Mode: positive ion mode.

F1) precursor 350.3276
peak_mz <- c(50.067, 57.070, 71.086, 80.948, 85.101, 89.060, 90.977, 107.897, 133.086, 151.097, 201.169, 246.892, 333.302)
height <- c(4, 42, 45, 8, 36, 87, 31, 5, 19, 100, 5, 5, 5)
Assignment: [M+NH4]+ of C19H40O4; a weak lead is 2-[2-(2-tridecoxyethoxy)ethoxy]ethanol, CCCCCCCCCCCCCOCCOCCOCCO or something close to it. Likely class: Organooxygen compounds. tR 835 s.
Peaks: m/z 57.070 C4H9+; m/z 71.086 C5H11+; m/z 85.101 C6H13+; m/z 151.097 C6H15O4+; m/z 333.302 C19H41O4+
Structure candidates for C19H40O4 [M+NH4]+, most likely first: 2-[2-(2-tridecoxyethoxy)ethoxy]ethanol, CCCCCCCCCCCCCOCCOCCOCCO, p=0.57; 2-[2-[2-(11-methyldodecoxy)ethoxy]ethoxy]ethanol, CC(C)CCCCCCCCCCOCCOCCOCCO, p=0.07; something else, p=0.36

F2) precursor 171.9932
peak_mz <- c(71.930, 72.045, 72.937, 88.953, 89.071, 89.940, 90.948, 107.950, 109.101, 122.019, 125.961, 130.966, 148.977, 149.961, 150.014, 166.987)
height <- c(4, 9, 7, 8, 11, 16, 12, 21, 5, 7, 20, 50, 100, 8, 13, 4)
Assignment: Reads as inorganic or metal-containing ion. tR 839 s.

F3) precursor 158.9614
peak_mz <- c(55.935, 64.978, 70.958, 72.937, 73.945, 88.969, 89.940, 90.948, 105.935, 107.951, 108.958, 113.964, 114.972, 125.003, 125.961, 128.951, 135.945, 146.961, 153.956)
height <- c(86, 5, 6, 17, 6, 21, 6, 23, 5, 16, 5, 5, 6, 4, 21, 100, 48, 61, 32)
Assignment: Reads as inorganic or metal-containing ion. tR 836 s.

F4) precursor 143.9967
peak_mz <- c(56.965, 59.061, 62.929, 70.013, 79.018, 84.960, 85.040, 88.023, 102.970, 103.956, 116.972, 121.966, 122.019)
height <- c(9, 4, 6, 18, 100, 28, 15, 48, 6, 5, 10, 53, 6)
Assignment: By mass alone: 79.018 C5H3O+. tR 836 s.

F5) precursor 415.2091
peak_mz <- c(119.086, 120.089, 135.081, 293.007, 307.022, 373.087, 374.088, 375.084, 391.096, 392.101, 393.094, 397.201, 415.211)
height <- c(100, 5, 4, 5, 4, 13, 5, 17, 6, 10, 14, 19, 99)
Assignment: Likely formula C24H30O6 ([M+H]+, ion C24H31O6+). tR 834 s.
Peaks: m/z 119.086 C9H11+; m/z 135.081 C9H11O+; m/z 397.201 C24H29O5+; m/z 415.211 precursor
Structure candidates for C24H30O6 [M+H]+, most likely first: Myrtucommulone B, CC(C)C(=O)c1c(O)cc(O)c2c1OC1=C(C(=O)C(C)(C)C(=O)C1(C)C)C2C(C)C, p=0.08; CCC(=O)c1c(O)cc2c(c1O)C(CC(C)C)C1=C(O2)C(C)(C)C(=O)C(C)(C)C1=O, p=0.04; something else, p=0.88

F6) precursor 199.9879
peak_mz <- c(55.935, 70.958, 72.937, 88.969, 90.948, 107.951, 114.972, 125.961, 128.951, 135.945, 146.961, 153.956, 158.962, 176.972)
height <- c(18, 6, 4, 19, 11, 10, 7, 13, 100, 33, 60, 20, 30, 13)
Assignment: Reads as inorganic or metal-containing ion. tR 834 s.

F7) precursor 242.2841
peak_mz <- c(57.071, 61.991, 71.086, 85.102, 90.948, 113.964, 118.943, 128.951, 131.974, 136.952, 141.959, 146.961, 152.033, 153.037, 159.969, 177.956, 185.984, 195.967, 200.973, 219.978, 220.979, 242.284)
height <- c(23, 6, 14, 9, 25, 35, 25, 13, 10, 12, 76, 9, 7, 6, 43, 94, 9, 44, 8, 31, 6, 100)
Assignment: Ion formula probably C16H36N+. Much of the strong signal is not assigned to this ion. tR 839 s.

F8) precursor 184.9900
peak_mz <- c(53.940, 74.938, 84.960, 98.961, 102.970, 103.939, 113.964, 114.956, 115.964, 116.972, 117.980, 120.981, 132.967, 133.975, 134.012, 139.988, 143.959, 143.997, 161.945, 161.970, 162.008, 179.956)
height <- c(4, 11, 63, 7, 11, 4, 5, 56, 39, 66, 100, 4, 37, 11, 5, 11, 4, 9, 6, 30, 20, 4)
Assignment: Reads as inorganic or metal-containing ion. tR 837 s.

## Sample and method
MS platform: Q-Exactive plus
Sample: dose: concentration level 2; run type: standard; method: MS1 resolution 17K, TOP4; material: NIH standard mixture
Data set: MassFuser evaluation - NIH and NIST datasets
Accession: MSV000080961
